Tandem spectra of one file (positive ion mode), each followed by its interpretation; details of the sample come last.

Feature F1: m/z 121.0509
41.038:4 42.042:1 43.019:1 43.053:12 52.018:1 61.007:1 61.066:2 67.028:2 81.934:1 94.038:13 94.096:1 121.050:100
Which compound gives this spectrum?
Likely Purine, c1ncc2nc[nH]c2n1 or a close isomer (C5H4N4, [M+H]+). tR 6.0 min.

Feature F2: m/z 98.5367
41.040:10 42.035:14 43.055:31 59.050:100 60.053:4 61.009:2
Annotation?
No annotation. tR 9.8 min.

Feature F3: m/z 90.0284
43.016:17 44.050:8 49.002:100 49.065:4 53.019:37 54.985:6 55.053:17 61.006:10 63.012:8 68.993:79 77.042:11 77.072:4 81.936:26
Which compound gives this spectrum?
No annotation. tR 10.3 min.

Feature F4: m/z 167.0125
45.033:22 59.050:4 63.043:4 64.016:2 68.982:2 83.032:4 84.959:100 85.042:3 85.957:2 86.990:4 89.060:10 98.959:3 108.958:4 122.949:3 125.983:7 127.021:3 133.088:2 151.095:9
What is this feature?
By mass alone: 45.033 C2H5O+. tR 11.1 min.

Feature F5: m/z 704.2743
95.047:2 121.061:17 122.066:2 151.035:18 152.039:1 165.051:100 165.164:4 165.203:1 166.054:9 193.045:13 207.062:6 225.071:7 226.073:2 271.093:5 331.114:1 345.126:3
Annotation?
Ion formula probably C31H46NO17+. Another ion of the same compound would help confirm this. Much of the strong signal is not assigned to this ion. tR 22.9 min.

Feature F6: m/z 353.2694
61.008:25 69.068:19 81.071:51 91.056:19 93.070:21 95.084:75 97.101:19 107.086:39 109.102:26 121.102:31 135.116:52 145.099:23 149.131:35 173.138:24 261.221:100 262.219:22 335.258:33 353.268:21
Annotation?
Tentatively the lipid MG 18:3 (C21H36O4, [M+H]+). (p = 0.53). tR 31.0 min.
Assigned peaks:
- 81.071 C6H9+
- 93.070 C7H9+
- 97.101 C7H13+
- 107.086 C8H11+
- 121.102 C9H13+
- 135.116 C10H15+
- 149.131 C11H17+
- 261.221 C18H29O+ (C3H8O3 lost)
- 335.258 C21H35O3+ (H2O lost)
- 353.268 C21H37O4+ (precursor)

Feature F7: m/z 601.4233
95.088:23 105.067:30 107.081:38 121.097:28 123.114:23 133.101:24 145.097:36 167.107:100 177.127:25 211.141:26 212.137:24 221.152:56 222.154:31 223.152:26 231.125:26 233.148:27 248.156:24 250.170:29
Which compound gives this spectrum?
By mass alone: 167.107 C10H15O2+, 133.101 C10H13+, 107.081 C3H11N2O2+. tR 36.0 min.

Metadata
Source: Fraxinus excelsior
MS platform: 6520 Q-TOF LC/MS (Agilent)
Sample: health: high susceptibility to ash dieback; genotype: tree genotype G; material: leaf; extract: 80% methanol
Dataset: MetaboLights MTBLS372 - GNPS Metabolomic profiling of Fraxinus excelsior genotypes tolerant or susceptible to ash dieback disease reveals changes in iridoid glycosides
